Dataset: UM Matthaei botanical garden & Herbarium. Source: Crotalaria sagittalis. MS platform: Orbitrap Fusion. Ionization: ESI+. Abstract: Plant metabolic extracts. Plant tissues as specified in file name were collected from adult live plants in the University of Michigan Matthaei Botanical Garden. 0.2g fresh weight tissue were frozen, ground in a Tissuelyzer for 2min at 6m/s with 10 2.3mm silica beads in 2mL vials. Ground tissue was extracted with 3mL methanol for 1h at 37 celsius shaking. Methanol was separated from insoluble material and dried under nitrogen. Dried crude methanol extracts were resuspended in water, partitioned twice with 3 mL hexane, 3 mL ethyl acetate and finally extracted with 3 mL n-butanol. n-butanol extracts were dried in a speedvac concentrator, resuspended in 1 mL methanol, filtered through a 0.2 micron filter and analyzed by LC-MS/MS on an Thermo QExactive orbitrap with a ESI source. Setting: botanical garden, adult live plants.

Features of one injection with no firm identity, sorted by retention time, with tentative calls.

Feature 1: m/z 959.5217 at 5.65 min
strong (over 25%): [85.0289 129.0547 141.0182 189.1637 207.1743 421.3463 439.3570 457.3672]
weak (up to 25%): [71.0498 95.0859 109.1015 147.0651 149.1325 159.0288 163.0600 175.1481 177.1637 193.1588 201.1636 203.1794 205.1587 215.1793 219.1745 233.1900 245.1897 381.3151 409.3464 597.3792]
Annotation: [M+H]+ of C48H78O19; a weak lead is soyasaponin A3, CC1OC(OC2C(OC3C(OC4CCC5(C)C(CCC6(C)C5CC=C5C7CC(C)(C)C(O)C(O)C7(C)CCC56C)C4(C)CO)OC(C(=O)O)C(O)C3O)OC(CO)C(O)C2O)C(O)C(O)C1O or something close to it. Estimated probability 0.53.
Candidates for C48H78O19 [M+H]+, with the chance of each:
CC1OC(OC2C(OC3C(OC4CCC5(C)C(CCC6(C)C5CC=C5C7CC(C)(CO)CC(O)C7(C)CCC56C)C4(C)CO)OC(C(=O)O)C(O)C3O)OC(CO)C(O)C2O)C(O)C(O)C1O (0.20)
soyasaponin A3, CC1OC(OC2C(OC3C(OC4CCC5(C)C(CCC6(C)C5CC=C5C7CC(C)(C)C(O)C(O)C7(C)CCC56C)C4(C)CO)OC(C(=O)O)C(O)C3O)OC(CO)C(O)C2O)C(O)C(O)C1O (0.10)
other (0.70)
Peak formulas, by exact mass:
71.0498 = C4H7O+
85.0289 = C4H5O2+
95.0859 = C7H11+
109.1015 = C8H13+
129.0547 = C6H9O3+
141.0182 = C6H5O4+
147.0651 = C6H11O4+
159.0288 = C6H7O5+
163.0600 = C6H11O5+
175.1481 = C13H19+
177.1637 = C13H21+
189.1637 = C14H21+
193.1588 = C13H21O+
201.1636 = C15H21+
203.1794 = C15H23+
205.1587 = C14H21O+
207.1743 = C14H23O+
215.1793 = C16H23+
219.1745 = C15H23O+
233.1900 = C16H25O+
245.1897 = C17H25O+
381.3151 = C27H41O+
409.3464 = C29H45O+
421.3463 = C30H45O+
439.3570 = C30H47O2+
457.3672 = C30H49O3+
597.3792 = C36H53O7+

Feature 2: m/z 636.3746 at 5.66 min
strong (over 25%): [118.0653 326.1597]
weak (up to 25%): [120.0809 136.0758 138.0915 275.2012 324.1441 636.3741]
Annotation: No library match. Ranked ion formulas (unconfirmed): C34H54NO10+ (score 0.71, explains 100%). The first would be C34H50O10 as [M+NH4]+. Assuming C34H54NO10+: fragments: 326.1597 C16H24NO6+, 324.1441 C16H22NO6+.

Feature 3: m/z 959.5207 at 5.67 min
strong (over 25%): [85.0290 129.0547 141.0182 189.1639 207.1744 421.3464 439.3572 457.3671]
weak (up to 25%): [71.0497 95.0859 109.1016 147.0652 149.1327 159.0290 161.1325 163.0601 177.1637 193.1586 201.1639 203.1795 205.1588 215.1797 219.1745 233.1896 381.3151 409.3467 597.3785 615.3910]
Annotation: [M+H]+ of C48H78O19; a weak lead is soyasaponin A3, CC1OC(OC2C(OC3C(OC4CCC5(C)C(CCC6(C)C5CC=C5C7CC(C)(C)C(O)C(O)C7(C)CCC56C)C4(C)CO)OC(C(=O)O)C(O)C3O)OC(CO)C(O)C2O)C(O)C(O)C1O or something close to it. Estimated probability 0.53.
Candidates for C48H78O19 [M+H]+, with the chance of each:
CC1OC(OC2C(OC3C(OC4CCC5(C)C(CCC6(C)C5CC=C5C7CC(C)(CO)CC(O)C7(C)CCC56C)C4(C)CO)OC(C(=O)O)C(O)C3O)OC(CO)C(O)C2O)C(O)C(O)C1O (0.20)
soyasaponin A3, CC1OC(OC2C(OC3C(OC4CCC5(C)C(CCC6(C)C5CC=C5C7CC(C)(C)C(O)C(O)C7(C)CCC56C)C4(C)CO)OC(C(=O)O)C(O)C3O)OC(CO)C(O)C2O)C(O)C(O)C1O (0.10)
other (0.70)
Peak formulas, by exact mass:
71.0497 = C4H7O+
85.0290 = C4H5O2+
95.0859 = C7H11+
109.1016 = C8H13+
129.0547 = C6H9O3+
141.0182 = C6H5O4+
147.0652 = C6H11O4+
159.0290 = C6H7O5+
161.1325 = C12H17+
163.0601 = C6H11O5+
177.1637 = C13H21+
189.1639 = C14H21+
193.1586 = C13H21O+
201.1639 = C15H21+
203.1795 = C15H23+
205.1588 = C14H21O+
207.1744 = C14H23O+
215.1797 = C16H23+
219.1745 = C15H23O+
233.1896 = C16H25O+
381.3151 = C27H41O+
409.3467 = C29H45O+
421.3464 = C30H45O+
439.3572 = C30H47O2+
457.3671 = C30H49O3+
597.3785 = C36H53O7+
615.3910 = C36H55O8+

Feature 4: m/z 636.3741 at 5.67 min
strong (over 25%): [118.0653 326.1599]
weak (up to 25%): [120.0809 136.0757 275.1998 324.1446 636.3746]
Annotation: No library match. Ranked ion formulas (unconfirmed): C34H54NO10+ (score 0.73, explains 100%). The first would be C34H50O10 as [M+NH4]+. Assuming C34H54NO10+: peaks explained: 326.1599 C16H24NO6+, 324.1446 C16H22NO6+.

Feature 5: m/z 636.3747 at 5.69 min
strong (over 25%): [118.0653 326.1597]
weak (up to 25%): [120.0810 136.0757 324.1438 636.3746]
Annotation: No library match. Ranked ion formulas (unconfirmed): C34H54NO10+ (score 0.67, explains 100%). The first would be C34H50O10 as [M+NH4]+. Assuming C34H54NO10+: assigned ions: 326.1597 C16H24NO6+, 324.1438 C16H22NO6+.

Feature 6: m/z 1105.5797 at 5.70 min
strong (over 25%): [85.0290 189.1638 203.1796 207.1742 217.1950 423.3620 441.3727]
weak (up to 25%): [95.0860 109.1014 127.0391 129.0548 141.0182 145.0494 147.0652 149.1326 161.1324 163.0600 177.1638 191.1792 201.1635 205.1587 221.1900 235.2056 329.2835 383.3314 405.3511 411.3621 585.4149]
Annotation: C54H89O23+; most likely C54H88O23 as [M+H]+. No structure assigned. Likely class: Prenol lipids. Estimated probability 0.97.
Candidates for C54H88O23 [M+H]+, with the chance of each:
Primulic acid, CC1OC(OC2C(OC3CCC4(C)C(CCC5(C)C4CC=C4C6CC(C)(C)CCC6(CO)C(O)CC45C)C3(C)C)OC(C(=O)O)C(OC3OC(COC4OC(CO)C(O)C(O)C4O)C(O)C(O)C3O)C2O)C(O)C(O)C1O (0.26)
CC1OC(OC2C(OC3OC(CO)C(O)C(O)C3OC3OC(CO)C(O)C(O)C3O)OC(C(=O)OC3CCC4(C)C(CCC5(C)C4CC=C4C6CC(C)(C)CCC6(CO)C(O)CC45C)C3(C)C)C(O)C2O)C(O)C(O)C1O (0.06)
other (0.68)
Peak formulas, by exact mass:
85.0290 = C4H5O2+
95.0860 = C7H11+
109.1014 = C8H13+
127.0391 = C6H7O3+
129.0548 = C6H9O3+
141.0182 = C6H5O4+
145.0494 = C6H9O4+
147.0652 = C6H11O4+
161.1324 = C12H17+
163.0600 = C6H11O5+
177.1638 = C13H21+
189.1638 = C14H21+
191.1792 = C14H23+
201.1635 = C15H21+
203.1796 = C15H23+
205.1587 = C14H21O+
207.1742 = C14H23O+
217.1950 = C16H25+
221.1900 = C15H25O+
235.2056 = C16H27O+
329.2835 = C23H37O+
383.3314 = C27H43O+
405.3511 = C30H45+
411.3621 = C29H47O+
423.3620 = C30H47O+
441.3727 = C30H49O2+

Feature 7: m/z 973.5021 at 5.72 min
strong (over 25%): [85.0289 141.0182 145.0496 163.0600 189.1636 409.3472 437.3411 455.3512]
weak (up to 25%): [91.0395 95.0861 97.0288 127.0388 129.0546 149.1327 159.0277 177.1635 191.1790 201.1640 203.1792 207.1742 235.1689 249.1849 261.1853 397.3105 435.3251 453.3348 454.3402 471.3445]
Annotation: [M+H]+ of C48H76O20; a weak lead is CC1(C)CCC2(C(=O)OC3OC(CO)C(O)C(O)C3O)CCC3(C)C(=CCC4C5(C)CCC(OC6OC(CO)C(O)C(OC7OC(C(=O)O)C(O)C(O)C7O)C6O)C(C)(CO)C5CCC43C)C2C1 or something close to it. Likely class: Prenol lipids. Estimated probability 0.52.
Peak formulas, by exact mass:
85.0289 = C4H5O2+
91.0395 = C3H7O3+
95.0861 = C7H11+
97.0288 = C5H5O2+
127.0388 = C6H7O3+
129.0546 = C6H9O3+
141.0182 = C6H5O4+
145.0496 = C6H9O4+
163.0600 = C6H11O5+
177.1635 = C13H21+
189.1636 = C14H21+
191.1790 = C14H23+
201.1640 = C15H21+
203.1792 = C15H23+
207.1742 = C14H23O+
235.1689 = C15H23O2+
249.1849 = C16H25O2+
261.1853 = C17H25O2+
397.3105 = C27H41O2+
409.3472 = C29H45O+
435.3251 = C30H43O2+
437.3411 = C30H45O2+
453.3348 = C30H45O3+
455.3512 = C30H47O3+

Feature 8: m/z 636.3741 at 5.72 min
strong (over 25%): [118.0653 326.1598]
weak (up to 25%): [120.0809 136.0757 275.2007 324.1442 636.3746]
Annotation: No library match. Ranked ion formulas (unconfirmed): C34H54NO10+ (score 0.75, explains 100%). The first would be C34H50O10 as [M+NH4]+. Assuming C34H54NO10+: fragments: 326.1598 C16H24NO6+, 324.1442 C16H22NO6+.

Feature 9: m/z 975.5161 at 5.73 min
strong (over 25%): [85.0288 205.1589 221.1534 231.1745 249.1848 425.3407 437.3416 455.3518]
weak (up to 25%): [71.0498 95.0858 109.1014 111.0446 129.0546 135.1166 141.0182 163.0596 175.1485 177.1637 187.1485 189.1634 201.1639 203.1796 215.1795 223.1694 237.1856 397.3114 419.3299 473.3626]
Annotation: [M+H]+ of C48H78O20; a weak lead is CC1OC(OC2C(OC3C(OC4CCC5(C)C(CCC6(C)C5CC=C5C7CC(C)(CO)C(O)C(O)C7(C)CCC56C)C4(C)CO)OC(C(=O)O)C(O)C3O)OC(CO)C(O)C2O)C(O)C(O)C1O or something close to it. Estimated probability 0.51.
Peak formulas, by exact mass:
71.0498 = C4H7O+
85.0288 = C4H5O2+
95.0858 = C7H11+
109.1014 = C8H13+
111.0446 = C6H7O2+
129.0546 = C6H9O3+
135.1166 = C10H15+
141.0182 = C6H5O4+
163.0596 = C6H11O5+
175.1485 = C13H19+
177.1637 = C13H21+
187.1485 = C14H19+
189.1634 = C14H21+
201.1639 = C15H21+
203.1796 = C15H23+
205.1589 = C14H21O+
215.1795 = C16H23+
221.1534 = C14H21O2+
223.1694 = C14H23O2+
231.1745 = C16H23O+
237.1856 = C15H25O2+
249.1848 = C16H25O2+
397.3114 = C27H41O2+
419.3299 = C30H43O+
425.3407 = C29H45O2+
437.3416 = C30H45O2+
455.3518 = C30H47O3+
473.3626 = C30H49O4+

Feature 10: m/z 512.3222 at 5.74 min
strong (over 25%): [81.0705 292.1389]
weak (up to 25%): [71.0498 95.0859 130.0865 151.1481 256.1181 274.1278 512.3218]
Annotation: Tentative composition C27H46NO8+. Another ion of the same compound would help confirm this. Estimated probability 0.58.
Peak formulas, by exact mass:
81.0705 = C6H9+
95.0859 = C7H11+
151.1481 = C11H19+
274.1278 = C12H20NO6+
292.1389 = C12H22NO7+
512.3218 = precursor

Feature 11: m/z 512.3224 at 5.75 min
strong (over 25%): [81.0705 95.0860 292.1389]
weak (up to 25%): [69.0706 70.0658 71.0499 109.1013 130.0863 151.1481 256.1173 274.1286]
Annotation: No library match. Ranked ion formulas (unconfirmed): C27H46NO8+ (score 0.69, explains 95%). Assuming C27H46NO8+: main product ions: 292.1389 C12H22NO7+, 274.1286 C12H20NO6+, 151.1481 C11H19+, 95.0860 C7H11+, 81.0705 C6H9+, 71.0499 C4H7O+, 70.0658 C4H8N+, 69.0706 C5H9+.

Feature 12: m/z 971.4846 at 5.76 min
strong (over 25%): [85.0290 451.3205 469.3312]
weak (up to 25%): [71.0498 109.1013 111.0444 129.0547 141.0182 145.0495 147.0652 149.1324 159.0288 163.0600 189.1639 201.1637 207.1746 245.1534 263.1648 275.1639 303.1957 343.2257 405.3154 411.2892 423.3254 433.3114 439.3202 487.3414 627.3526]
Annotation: [M+H]+ of C48H74O20; a weak lead is CC1OC(OC2C(OC3C(OC4CCC5(C)C(CCC6(C)C5CC=C5C7CC(C)(C(=O)O)CC(=O)C7(C)CCC56C)C4(C)CO)OC(C(=O)O)C(O)C3O)OC(CO)C(O)C2O)C(O)C(O)C1O or something close to it. Estimated probability 0.51.
Peak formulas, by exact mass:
71.0498 = C4H7O+
85.0290 = C4H5O2+
109.1013 = C8H13+
111.0444 = C6H7O2+
129.0547 = C6H9O3+
141.0182 = C6H5O4+
145.0495 = C6H9O4+
147.0652 = C6H11O4+
159.0288 = C6H7O5+
163.0600 = C6H11O5+
189.1639 = C14H21+
201.1637 = C15H21+
207.1746 = C14H23O+
245.1534 = C16H21O2+
263.1648 = C16H23O3+
275.1639 = C17H23O3+
303.1957 = C19H27O3+
343.2257 = C22H31O3+
405.3154 = C29H41O+
411.2892 = C27H39O3+
423.3254 = C29H43O2+
433.3114 = C30H41O2+
439.3202 = C29H43O3+
451.3205 = C30H43O3+
469.3312 = C30H45O4+
487.3414 = C30H47O5+
627.3526 = C36H51O9+

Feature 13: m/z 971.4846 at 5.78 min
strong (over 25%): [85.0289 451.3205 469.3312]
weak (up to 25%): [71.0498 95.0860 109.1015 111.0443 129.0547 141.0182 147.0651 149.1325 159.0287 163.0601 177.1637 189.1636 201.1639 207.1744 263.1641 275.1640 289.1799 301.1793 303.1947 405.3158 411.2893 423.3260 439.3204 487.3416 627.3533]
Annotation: [M+H]+ of C48H74O20; a weak lead is CC1OC(OC2C(OC3C(OC4CCC5(C)C(CCC6(C)C5CC=C5C7CC(C)(C(=O)O)CC(=O)C7(C)CCC56C)C4(C)CO)OC(C(=O)O)C(O)C3O)OC(CO)C(O)C2O)C(O)C(O)C1O or something close to it. Estimated probability 0.51.
Peak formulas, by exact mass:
71.0498 = C4H7O+
85.0289 = C4H5O2+
95.0860 = C7H11+
109.1015 = C8H13+
111.0443 = C6H7O2+
129.0547 = C6H9O3+
141.0182 = C6H5O4+
147.0651 = C6H11O4+
159.0287 = C6H7O5+
163.0601 = C6H11O5+
177.1637 = C13H21+
189.1636 = C14H21+
201.1639 = C15H21+
207.1744 = C14H23O+
263.1641 = C16H23O3+
275.1640 = C17H23O3+
289.1799 = C18H25O3+
301.1793 = C19H25O3+
303.1947 = C19H27O3+
405.3158 = C29H41O+
411.2893 = C27H39O3+
423.3260 = C29H43O2+
439.3204 = C29H43O3+
451.3205 = C30H43O3+
469.3312 = C30H45O4+
487.3416 = C30H47O5+
627.3533 = C36H51O9+

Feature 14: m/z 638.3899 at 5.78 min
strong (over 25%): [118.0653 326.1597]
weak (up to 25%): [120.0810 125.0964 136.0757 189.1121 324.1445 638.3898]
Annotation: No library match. Ranked ion formulas (unconfirmed): C34H56NO10+ (score 0.75, explains 100%). The first would be C34H52O10 as [M+NH4]+. Assuming C34H56NO10+: fragment formulas: 326.1597 C16H24NO6+, 324.1445 C16H22NO6+, 189.1121 C9H17O4+.

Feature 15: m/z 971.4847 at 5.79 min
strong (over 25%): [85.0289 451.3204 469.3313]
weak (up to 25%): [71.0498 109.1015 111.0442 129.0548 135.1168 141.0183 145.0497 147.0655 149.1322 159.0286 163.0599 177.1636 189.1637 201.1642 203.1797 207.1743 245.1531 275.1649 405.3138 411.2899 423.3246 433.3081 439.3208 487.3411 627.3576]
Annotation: [M+H]+ of C48H74O20; a weak lead is CC1OC(OC2C(OC3C(OC4CCC5(C)C(CCC6(C)C5CC=C5C7CC(C)(C(=O)O)CC(=O)C7(C)CCC56C)C4(C)CO)OC(C(=O)O)C(O)C3O)OC(CO)C(O)C2O)C(O)C(O)C1O or something close to it. Estimated probability 0.51.
Peak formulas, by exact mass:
71.0498 = C4H7O+
85.0289 = C4H5O2+
109.1015 = C8H13+
111.0442 = C6H7O2+
129.0548 = C6H9O3+
135.1168 = C10H15+
141.0183 = C6H5O4+
145.0497 = C6H9O4+
147.0655 = C6H11O4+
159.0286 = C6H7O5+
163.0599 = C6H11O5+
177.1636 = C13H21+
189.1637 = C14H21+
201.1642 = C15H21+
203.1797 = C15H23+
207.1743 = C14H23O+
245.1531 = C16H21O2+
275.1649 = C17H23O3+
405.3138 = C29H41O+
411.2899 = C27H39O3+
423.3246 = C29H43O2+
439.3208 = C29H43O3+
451.3204 = C30H43O3+
469.3313 = C30H45O4+
487.3411 = C30H47O5+
627.3576 = C29H55O14+
